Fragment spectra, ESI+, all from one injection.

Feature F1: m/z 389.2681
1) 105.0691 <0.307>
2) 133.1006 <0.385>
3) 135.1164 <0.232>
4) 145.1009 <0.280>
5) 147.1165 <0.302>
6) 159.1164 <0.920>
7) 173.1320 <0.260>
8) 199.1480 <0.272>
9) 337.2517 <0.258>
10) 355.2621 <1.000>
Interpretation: Composition C24H37O4+; not identified further. Likely class: Steroids and steroid derivatives. Elutes at 152 s.
Peak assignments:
- m/z 105.0691 C8H9+
- m/z 133.1006 C10H13+
- m/z 135.1164 C10H15+
- m/z 145.1009 C11H13+
- m/z 147.1165 C11H15+
- m/z 159.1164 C12H15+
- m/z 173.1320 C13H17+
- m/z 199.1480 C15H19+ (loss of C9H18O4)

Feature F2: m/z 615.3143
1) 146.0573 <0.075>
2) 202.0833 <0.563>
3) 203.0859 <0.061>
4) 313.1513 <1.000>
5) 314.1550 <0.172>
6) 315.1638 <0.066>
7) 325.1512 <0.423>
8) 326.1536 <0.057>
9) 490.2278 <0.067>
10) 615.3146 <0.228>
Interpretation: Likely Urobilinogen, CCC1=C(C)C(Cc2[nH]c(Cc3[nH]c(CC4NC(=O)C(C)=C4CC)c(C)c3CCC(=O)O)c(CCC(=O)O)c2C)NC1=O (C33H44N4O6, [M+Na]+). Likely class: Tetrapyrroles and derivatives. Elutes at 164 s.
Peak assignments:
- m/z 146.0573 C7H9NNaO+
- m/z 202.0833 C10H13NNaO2+
- m/z 313.1513 C16H22N2NaO3+
- m/z 325.1512 C17H22N2NaO3+
- m/z 490.2278 C26H33N3NaO5+ (loss of C7H11NO)
- m/z 615.3146 C33H44N4NaO6+ (precursor)
Structure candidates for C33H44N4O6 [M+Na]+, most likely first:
- Urobilinogen, CCC1=C(C)C(Cc2[nH]c(Cc3[nH]c(CC4NC(=O)C(C)=C4CC)c(C)c3CCC(=O)O)c(CCC(=O)O)c2C)NC1=O (0.72)
- CCC1=C(C)C(Cc2[nH]c(Cc3[nH]c(CC4NC(=O)C(CC)=C4C)c(C)c3CCC(=O)O)c(CCC(=O)O)c2C)NC1=O (0.08)
- not listed (0.20)

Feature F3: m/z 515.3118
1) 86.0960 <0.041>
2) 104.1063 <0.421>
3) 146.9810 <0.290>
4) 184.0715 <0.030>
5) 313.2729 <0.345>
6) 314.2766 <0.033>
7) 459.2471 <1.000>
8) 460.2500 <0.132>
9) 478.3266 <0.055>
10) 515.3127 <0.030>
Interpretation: Precursor loses C4H8 to 459.2471. Small ions: 104.1063 C5H14NO+. Elutes at 212 s.

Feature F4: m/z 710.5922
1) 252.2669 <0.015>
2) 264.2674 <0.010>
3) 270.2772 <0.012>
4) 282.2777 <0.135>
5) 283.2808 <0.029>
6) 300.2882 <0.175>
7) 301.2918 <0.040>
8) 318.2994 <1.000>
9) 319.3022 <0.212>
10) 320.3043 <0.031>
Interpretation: Tentative formulas, best first: C42H80NO7+ (score 0.81, explains 68%). If right, neutral C42H79NO7, [M+H]+. Under C42H80NO7+: fragment formulas: 318.2994 C18H40NO3+, 300.2882 C18H38NO2+, 282.2777 C18H36NO+. Elutes at 190 s.

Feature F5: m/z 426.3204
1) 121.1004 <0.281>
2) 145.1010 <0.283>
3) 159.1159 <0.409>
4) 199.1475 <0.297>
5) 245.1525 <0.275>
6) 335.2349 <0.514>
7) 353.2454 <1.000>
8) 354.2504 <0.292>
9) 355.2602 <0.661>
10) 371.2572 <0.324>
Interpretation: Composition C24H44NO5+; not identified further. Some main peaks are unassigned, so the spectrum may be mixed. Elutes at 150 s.

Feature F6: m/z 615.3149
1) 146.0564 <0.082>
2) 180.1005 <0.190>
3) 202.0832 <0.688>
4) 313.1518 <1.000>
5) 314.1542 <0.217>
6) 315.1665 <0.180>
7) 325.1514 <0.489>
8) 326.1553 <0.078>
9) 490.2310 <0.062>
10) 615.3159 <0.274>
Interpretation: [M+Na]+ of C33H44N4O6; best candidate, uncertain: Urobilinogen, CCC1=C(C)C(Cc2[nH]c(Cc3[nH]c(CC4NC(=O)C(C)=C4CC)c(C)c3CCC(=O)O)c(CCC(=O)O)c2C)NC1=O. Likely class: Tetrapyrroles and derivatives. Elutes at 167 s.
Peak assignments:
- m/z 146.0564 C7H9NNaO+
- m/z 180.1005 C10H14NO2+
- m/z 202.0832 C10H13NNaO2+
- m/z 313.1518 C16H22N2NaO3+
- m/z 315.1665 C16H24N2NaO3+
- m/z 325.1514 C17H22N2NaO3+
- m/z 615.3159 C33H44N4NaO6+ (precursor)
Structure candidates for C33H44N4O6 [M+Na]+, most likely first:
- Urobilinogen, CCC1=C(C)C(Cc2[nH]c(Cc3[nH]c(CC4NC(=O)C(C)=C4CC)c(C)c3CCC(=O)O)c(CCC(=O)O)c2C)NC1=O (0.57)
- CCC1=C(C)C(Cc2[nH]c(Cc3[nH]c(CC4NC(=O)C(CC)=C4C)c(C)c3CCC(=O)O)c(CCC(=O)O)c2C)NC1=O (0.16)
- not listed (0.27)

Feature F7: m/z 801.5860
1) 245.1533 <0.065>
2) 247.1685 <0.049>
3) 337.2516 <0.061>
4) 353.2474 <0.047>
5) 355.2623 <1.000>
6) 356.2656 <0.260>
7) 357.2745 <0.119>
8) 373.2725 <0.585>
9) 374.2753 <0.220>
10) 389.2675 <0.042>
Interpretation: Best ion formula, uncertain: C48H81O9+. This scan alone may not settle the call. Elutes at 163 s.
Peak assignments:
- m/z 245.1533 C16H21O2+
- m/z 247.1685 C16H23O2+
- m/z 337.2516 C24H33O+
- m/z 353.2474 C24H33O2+
- m/z 355.2623 C24H35O2+
- m/z 373.2725 C24H37O3+
- m/z 389.2675 C24H37O4+

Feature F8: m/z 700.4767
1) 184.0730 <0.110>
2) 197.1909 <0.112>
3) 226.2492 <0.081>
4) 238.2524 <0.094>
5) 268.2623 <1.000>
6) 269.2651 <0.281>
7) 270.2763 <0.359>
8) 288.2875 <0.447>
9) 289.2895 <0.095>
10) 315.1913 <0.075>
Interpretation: Not annotated. Elutes at 187 s.

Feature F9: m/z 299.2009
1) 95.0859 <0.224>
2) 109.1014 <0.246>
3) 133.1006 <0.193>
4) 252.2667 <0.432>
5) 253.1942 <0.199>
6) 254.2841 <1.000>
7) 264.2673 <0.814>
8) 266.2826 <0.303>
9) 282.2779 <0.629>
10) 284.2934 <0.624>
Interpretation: Best ion formula, uncertain: C20H27O2+. This scan alone may not settle the call. Some main peaks are unassigned, so the spectrum may be mixed. Elutes at 208 s.

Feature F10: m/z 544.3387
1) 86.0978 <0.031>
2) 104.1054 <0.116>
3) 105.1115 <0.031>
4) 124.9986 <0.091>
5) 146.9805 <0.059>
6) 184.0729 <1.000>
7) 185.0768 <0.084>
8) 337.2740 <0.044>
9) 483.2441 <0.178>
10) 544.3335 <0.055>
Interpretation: C28H51NO7P+; most likely C28H50NO7P as [M+H]+. No structure assigned. Likely class: Glycerophospholipids. Elutes at 206 s.
Peak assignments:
- m/z 124.9986 C2H6O4P+
- m/z 184.0729 C5H15NO4P+
- m/z 544.3335 C28H51NO7P+ (precursor)

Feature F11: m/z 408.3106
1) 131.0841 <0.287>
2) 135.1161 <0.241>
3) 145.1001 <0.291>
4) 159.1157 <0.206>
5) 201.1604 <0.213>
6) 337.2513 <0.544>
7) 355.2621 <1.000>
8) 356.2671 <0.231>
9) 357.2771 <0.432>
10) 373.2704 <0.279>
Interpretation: Tentatively 7alpha-hydroxy-3-oxo-5beta-cholan-24-oate, CC(CCC(=O)O)C1CCC2C3C(O)CC4CC(=O)CCC4(C)C3CCC12C or a related isomer (C24H38O4, [M+NH4]+). Likely class: Steroids and steroid derivatives. Elutes at 176 s.
Peak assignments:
- m/z 131.0841 C10H11+
- m/z 135.1161 C10H15+
- m/z 145.1001 C11H13+
- m/z 159.1157 C12H15+
- m/z 337.2513 C24H33O+ (loss of H9NO3)
- m/z 355.2621 C24H35O2+ (loss of 2 H2O + NH3)
Structure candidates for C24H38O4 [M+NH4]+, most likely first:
- 7alpha-hydroxy-3-oxo-5beta-cholan-24-oate, CC(CCC(=O)O)C1CCC2C3C(O)CC4CC(=O)CCC4(C)C3CCC12C (0.39)
- 12alpha-hydroxy-3-oxo-5beta-cholan-24-oate, CC(CCC(=O)O)C1CCC2C3CCC4CC(=O)CCC4(C)C3CC(O)C12C (0.24)
- 3beta-Hydroxy-11-oxo-5beta-cholan-24-oic Acid, CC(CCC(=O)O)C1CCC2C3CCC4CC(O)CCC4(C)C3C(=O)CC12C (0.06)
- CC(CCC(=O)O)C1CCC2C3CC(=O)C4CC(O)CCC4(C)C3CCC12C (0.05)
- not listed (0.26)

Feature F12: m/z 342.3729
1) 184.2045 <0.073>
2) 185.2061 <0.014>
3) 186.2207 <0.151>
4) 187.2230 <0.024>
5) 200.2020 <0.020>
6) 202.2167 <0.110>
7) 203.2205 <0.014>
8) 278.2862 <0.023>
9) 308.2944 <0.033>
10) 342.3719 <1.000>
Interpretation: Best ion formula, uncertain: C22H48NO+. This scan alone may not settle the call. Elutes at 187 s.
Peak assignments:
- m/z 184.2045 C12H26N+ (loss of C10H22O)
- m/z 186.2207 C12H28N+ (loss of C10H20O)
- m/z 202.2167 C12H28NO+ (loss of C10H20)
- m/z 342.3719 C22H48NO+ (precursor)

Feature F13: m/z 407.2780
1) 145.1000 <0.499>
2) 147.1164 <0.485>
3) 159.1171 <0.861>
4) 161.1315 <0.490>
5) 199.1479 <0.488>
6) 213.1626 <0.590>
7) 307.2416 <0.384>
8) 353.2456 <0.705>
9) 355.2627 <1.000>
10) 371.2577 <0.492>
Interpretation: Composition C24H39O5+; not identified further. Likely class: Steroids and steroid derivatives. Elutes at 154 s.
Peak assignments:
- m/z 145.1000 C11H13+
- m/z 147.1164 C11H15+
- m/z 159.1171 C12H15+
- m/z 161.1315 C12H17+
- m/z 199.1479 C15H19+
- m/z 213.1626 C16H21+ (loss of C8H18O5)
- m/z 307.2416 C23H31+ (loss of CH8O5)
- m/z 353.2456 C24H33O2+ (loss of 3 H2O)
- m/z 371.2577 C24H35O3+ (loss of 2 H2O)

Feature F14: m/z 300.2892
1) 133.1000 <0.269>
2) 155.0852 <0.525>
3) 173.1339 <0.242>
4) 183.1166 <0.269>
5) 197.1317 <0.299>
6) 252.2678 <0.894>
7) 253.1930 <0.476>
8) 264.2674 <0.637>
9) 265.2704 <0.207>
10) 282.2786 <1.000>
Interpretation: Tentatively the lipid SPB 18:1;O2 (C18H37NO2, [M+H]+). Elutes at 191 s.

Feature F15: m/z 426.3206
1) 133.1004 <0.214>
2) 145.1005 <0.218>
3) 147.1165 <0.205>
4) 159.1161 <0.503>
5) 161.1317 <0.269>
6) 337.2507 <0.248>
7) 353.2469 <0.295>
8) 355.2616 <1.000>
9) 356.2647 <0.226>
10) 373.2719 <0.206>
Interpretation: Likely Muricholic acid, CC(CCC(=O)O)C1CCC2C3C(O)C(O)C4CC(O)CCC4(C)C3CCC12C (C24H40O5, [M+NH4]+). Likely class: Steroids and steroid derivatives. Elutes at 155 s.
Peak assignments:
- m/z 133.1004 C10H13+
- m/z 145.1005 C11H13+
- m/z 147.1165 C11H15+
- m/z 159.1161 C12H15+
- m/z 161.1317 C12H17+
- m/z 337.2507 C24H33O+ (loss of H11NO4)
- m/z 355.2616 C24H35O2+ (loss of H9NO3)
- m/z 373.2719 C24H37O3+ (loss of 2 H2O + NH3)
Structure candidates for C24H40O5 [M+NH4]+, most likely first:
- Muricholic acid, CC(CCC(=O)O)C1CCC2C3C(O)C(O)C4CC(O)CCC4(C)C3CCC12C (0.70)
- CC(CCC(=O)O)C1CCC2C3C(O)CC4CC(O)CCC4(C)C3C(O)CC12C (0.05)
- not listed (0.25)

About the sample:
Source: Mus musculus
MS platform: impact
Study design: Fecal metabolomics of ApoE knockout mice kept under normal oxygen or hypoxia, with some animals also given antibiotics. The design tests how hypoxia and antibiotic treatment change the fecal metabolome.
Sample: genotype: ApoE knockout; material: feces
Project: ApoE-Knockout Mice Hypoxia Antibiotics
Repository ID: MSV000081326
